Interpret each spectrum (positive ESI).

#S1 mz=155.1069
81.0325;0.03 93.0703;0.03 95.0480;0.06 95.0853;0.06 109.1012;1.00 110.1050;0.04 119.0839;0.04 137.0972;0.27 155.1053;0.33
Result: Ion C9H15O2+, likely [M+H]+ of C9H14O2; structure open. This scan alone may not settle the call. Confidence 0.91. RT = 251 s.
Chance of each structure for C9H14O2 [M+H]+: 4-methyl-2-propan-2-yl-2,3-dihydropyran-6-one, CC1=CC(=O)OC(C(C)C)C1: 34%; 2-nonen-4-olide, CCCCCC1C=CC(=O)O1: 14%; 2-butan-2-yl-2,3-dihydropyran-6-one, CCC(C)C1CC=CC(=O)O1: 3%; 2-butyl-3-methyl-2H-furan-5-one, CCCCC1OC(=O)C=C1C: 3%; 2-(3-methylcyclohexen-1-yl)acetic acid, CC1C=C(CC(=O)O)CCC1: 3%; not listed: 43%
Peak formulas, by exact mass: 95.0853 C7H11+ loss of C2H4O2; 109.1012 C8H13+ loss of CH2O2; 155.1053 C9H15O2+ precursor

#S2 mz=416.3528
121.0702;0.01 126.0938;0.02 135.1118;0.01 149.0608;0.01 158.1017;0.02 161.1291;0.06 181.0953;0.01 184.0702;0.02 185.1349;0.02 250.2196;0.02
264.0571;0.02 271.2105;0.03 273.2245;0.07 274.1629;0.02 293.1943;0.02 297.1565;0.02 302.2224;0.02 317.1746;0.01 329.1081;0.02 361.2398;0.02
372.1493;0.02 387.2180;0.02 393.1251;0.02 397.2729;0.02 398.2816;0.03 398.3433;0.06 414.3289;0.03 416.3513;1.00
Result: Ion formula probably C27H46NO2+. RT = 260 s

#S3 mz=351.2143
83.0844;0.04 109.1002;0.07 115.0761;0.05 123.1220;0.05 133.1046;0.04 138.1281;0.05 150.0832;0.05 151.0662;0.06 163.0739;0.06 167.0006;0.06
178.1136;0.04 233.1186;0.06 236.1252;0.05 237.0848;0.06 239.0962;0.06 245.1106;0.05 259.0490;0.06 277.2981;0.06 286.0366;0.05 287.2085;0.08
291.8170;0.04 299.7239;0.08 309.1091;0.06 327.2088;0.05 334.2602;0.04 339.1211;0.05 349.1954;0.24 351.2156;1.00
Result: Ion formula probably C18H32NaO5+. This ion alone may not settle the call. RT = 257 s

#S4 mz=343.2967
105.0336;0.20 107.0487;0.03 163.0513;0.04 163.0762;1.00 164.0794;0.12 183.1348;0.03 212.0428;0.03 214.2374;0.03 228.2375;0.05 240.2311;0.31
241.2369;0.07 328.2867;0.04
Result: Ion formula probably C19H39N2O3+. This scan alone may not settle the call. Confidence 0.86. RT = 271 s.
Peak formulas, by exact mass: 105.0336 C7H5O+; 163.0762 C10H11O2+ loss of C9H28N2O; 240.2311 C15H30NO+ loss of C4H9NO2

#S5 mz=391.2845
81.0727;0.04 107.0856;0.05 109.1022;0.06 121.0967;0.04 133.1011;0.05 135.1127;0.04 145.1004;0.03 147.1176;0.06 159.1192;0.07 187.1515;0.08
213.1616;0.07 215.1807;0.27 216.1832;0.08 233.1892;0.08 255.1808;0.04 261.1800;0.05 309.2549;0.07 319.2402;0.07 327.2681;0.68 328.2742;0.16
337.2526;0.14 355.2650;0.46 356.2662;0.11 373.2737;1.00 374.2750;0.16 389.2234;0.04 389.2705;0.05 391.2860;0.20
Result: The ion is C24H39O4+. This scan alone may not settle the call. Confidence 0.97. RT = 279 s.
Peak formulas, by exact mass: 107.0856 C8H11+; 133.1011 C10H13+; 147.1176 C11H15+; 233.1892 C16H25O+ loss of C8H14O3; 327.2681 C23H35O+ loss of CH2O2 + H2O; 337.2526 C24H33O+ loss of 3 H2O; 373.2737 C24H37O3+ loss of H2O; 391.2860 C24H39O4+ precursor

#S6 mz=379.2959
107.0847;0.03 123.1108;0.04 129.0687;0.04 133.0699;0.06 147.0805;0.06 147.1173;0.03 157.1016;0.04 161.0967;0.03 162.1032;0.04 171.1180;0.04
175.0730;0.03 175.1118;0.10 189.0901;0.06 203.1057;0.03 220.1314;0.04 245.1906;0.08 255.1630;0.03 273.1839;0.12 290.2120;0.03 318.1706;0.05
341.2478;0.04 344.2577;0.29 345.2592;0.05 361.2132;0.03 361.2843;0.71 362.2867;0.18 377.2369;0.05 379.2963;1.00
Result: Ion formula probably C22H39N2O3+. Confidence 0.54. RT = 250 s.
Peak formulas, by exact mass: 107.0847 C8H11+; 147.0805 C10H11O+; 147.1173 C11H15+; 157.1016 C12H13+; 161.0967 C11H13O+; 175.1118 C12H15O+; 189.0901 C12H13O2+ loss of C10H26N2O; 203.1057 C13H15O2+ loss of C9H24N2O; 245.1906 C17H25O+ loss of C5H14N2O2; 290.2120 C18H28NO2+ loss of C4H11NO; 344.2577 C22H34NO2+ loss of H2O + NH3; 361.2843 C22H37N2O2+ loss of H2O; 379.2963 C22H39N2O3+ precursor

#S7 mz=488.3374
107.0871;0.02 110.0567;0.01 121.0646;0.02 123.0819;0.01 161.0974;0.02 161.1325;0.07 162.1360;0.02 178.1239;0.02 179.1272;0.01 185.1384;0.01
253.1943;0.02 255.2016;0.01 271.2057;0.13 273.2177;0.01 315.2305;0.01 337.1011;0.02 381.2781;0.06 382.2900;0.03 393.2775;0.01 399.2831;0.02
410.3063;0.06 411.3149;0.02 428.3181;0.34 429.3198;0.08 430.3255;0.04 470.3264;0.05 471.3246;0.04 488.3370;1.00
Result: The ion is C29H46NO5+. This scan alone may not settle the call. RT = 252 s

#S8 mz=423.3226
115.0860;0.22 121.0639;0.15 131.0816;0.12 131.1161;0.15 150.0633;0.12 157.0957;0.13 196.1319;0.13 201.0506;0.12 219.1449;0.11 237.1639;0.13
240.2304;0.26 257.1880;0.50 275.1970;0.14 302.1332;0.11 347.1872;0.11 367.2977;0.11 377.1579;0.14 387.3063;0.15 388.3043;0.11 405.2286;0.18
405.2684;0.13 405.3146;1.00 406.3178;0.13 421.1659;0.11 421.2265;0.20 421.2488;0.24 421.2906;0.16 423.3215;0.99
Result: Ion formula probably C24H43N2O4+. This scan alone may not settle the call. RT = 269 s

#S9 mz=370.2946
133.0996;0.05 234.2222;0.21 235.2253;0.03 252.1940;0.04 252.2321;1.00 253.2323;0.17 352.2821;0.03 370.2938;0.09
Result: The ion is C21H40NO4+. This scan alone may not settle the call. Confidence 0.93. RT = 269 s.
Peak formulas, by exact mass: 234.2222 C16H28N+ loss of C5H12O4; 252.2321 C16H30NO+ loss of C5H10O3; 370.2938 C21H40NO4+ precursor

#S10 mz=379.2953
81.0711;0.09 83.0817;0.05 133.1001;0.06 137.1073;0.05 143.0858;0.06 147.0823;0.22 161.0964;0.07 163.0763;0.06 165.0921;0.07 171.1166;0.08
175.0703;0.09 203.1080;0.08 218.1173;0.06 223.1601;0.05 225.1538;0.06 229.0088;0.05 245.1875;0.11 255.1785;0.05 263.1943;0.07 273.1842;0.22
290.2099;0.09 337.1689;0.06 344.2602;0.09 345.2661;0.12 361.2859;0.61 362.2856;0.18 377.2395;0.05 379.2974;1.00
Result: Ion formula probably C22H39N2O3+. RT = 253 s

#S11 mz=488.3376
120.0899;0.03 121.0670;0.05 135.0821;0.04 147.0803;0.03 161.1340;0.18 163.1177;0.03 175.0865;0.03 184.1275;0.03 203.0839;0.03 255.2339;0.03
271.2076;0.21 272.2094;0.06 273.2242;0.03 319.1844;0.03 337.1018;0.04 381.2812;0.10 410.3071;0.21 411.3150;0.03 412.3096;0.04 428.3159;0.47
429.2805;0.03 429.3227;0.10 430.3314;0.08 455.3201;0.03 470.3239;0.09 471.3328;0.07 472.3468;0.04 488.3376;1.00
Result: Ion formula probably C29H46NO5+. This scan alone may not settle the call. RT = 253 s

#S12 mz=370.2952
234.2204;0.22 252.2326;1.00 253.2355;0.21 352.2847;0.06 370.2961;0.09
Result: The ion is C21H40NO4+. This scan alone may not settle the call. Confidence 0.93. RT = 268 s.
Peak formulas, by exact mass: 234.2204 C16H28N+ loss of C5H12O4; 252.2326 C16H30NO+ loss of C5H10O3; 352.2847 C21H38NO3+ loss of H2O; 370.2961 C21H40NO4+ precursor

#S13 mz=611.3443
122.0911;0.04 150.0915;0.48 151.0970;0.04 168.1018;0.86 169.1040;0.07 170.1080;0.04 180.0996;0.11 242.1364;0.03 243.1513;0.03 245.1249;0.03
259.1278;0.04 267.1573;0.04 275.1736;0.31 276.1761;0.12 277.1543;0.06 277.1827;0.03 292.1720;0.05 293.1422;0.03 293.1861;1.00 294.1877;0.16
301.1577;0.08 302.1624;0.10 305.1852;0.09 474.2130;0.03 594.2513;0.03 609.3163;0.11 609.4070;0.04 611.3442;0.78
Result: Ion C33H47N4O7+, likely [M+H]+ of C33H46N4O7; structure open. This scan alone may not settle the call. Confidence 0.79. RT = 248 s.
Peak formulas, by exact mass: 150.0915 C9H12NO+; 168.1018 C9H14NO2+; 277.1543 C15H21N2O3+; 293.1861 C16H25N2O3+; 301.1577 C22H21O+; 302.1624 C17H22N2O3+•; 305.1852 C17H25N2O3+; 611.3442 C33H47N4O7+ precursor

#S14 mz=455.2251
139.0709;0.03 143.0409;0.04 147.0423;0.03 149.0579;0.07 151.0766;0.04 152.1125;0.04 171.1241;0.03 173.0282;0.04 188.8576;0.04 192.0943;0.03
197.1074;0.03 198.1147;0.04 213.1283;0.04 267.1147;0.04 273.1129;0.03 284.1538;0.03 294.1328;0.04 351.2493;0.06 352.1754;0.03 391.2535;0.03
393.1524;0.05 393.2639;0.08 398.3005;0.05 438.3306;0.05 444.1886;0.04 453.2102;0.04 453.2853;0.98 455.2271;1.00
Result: Ion formula probably C21H36NaO9+. This scan alone may not settle the call. RT = 253 s

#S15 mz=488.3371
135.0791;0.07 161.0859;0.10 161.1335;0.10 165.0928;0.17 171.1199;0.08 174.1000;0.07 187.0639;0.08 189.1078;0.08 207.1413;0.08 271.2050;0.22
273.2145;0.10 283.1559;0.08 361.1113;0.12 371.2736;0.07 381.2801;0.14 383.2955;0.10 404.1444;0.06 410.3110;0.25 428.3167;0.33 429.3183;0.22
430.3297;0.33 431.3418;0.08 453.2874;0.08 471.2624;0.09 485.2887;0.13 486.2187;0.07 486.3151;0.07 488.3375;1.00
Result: Ion formula probably C29H46NO5+. RT = 248 s

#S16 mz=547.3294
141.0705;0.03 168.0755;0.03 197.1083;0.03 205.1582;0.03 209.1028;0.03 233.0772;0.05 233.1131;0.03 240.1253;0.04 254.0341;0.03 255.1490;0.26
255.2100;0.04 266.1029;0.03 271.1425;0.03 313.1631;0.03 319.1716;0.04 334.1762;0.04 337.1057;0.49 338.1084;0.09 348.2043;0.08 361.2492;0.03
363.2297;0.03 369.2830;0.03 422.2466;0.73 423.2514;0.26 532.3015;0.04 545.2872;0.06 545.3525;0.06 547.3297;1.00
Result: Ion formula probably C32H43N4O4+. This scan alone may not settle the call. Confidence 0.69. RT = 267 s.
Peak formulas, by exact mass: 255.1490 C16H19N2O+; 255.2100 C19H27+; 334.1762 C17H24N3O4+; 337.1057 C18H15N3O4+•; 348.2043 C19H28N2O4+•; 422.2466 C30H32NO+ loss of C2H11N3O3; 547.3297 C32H43N4O4+ precursor

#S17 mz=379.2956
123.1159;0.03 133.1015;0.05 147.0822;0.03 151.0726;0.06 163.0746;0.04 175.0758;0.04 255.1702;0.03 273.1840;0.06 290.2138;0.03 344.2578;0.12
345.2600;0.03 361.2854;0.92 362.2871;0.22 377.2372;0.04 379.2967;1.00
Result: Ion C22H39N2O3+, likely [M+H]+ of C22H38N2O3; structure open. Confidence 0.78. RT = 251 s.
Peak formulas, by exact mass: 133.1015 C10H13+; 163.0746 C10H11O2+; 344.2578 C22H34NO2+ loss of H2O + NH3; 361.2854 C22H37N2O2+ loss of H2O; 379.2967 C22H39N2O3+ precursor

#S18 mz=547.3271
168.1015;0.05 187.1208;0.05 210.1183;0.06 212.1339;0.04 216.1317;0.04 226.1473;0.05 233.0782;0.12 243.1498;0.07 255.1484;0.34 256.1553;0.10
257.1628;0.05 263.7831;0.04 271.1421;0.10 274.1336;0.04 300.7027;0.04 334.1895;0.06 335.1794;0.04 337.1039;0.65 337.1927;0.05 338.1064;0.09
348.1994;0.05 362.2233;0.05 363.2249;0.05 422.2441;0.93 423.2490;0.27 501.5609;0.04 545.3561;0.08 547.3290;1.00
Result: Ion formula probably C32H43N4O4+. This scan alone may not settle the call. RT = 268 s

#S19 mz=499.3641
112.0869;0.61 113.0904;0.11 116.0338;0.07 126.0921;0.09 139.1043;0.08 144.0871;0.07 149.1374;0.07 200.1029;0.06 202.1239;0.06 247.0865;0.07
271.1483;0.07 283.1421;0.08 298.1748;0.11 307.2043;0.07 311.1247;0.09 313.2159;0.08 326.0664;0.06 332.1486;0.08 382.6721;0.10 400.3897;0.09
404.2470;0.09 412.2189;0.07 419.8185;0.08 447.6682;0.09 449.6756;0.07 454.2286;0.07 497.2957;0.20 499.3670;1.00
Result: Low-mass fragments fit 116.0338 C4H6NO3+, 112.0869 C5H10N3+. RT = 271 s

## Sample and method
Species: Homo sapiens
Instrument: maXis
Material: feces
Dataset: Danone fermentation study
Tags: fecal, fermentation, fermented foods
Accession: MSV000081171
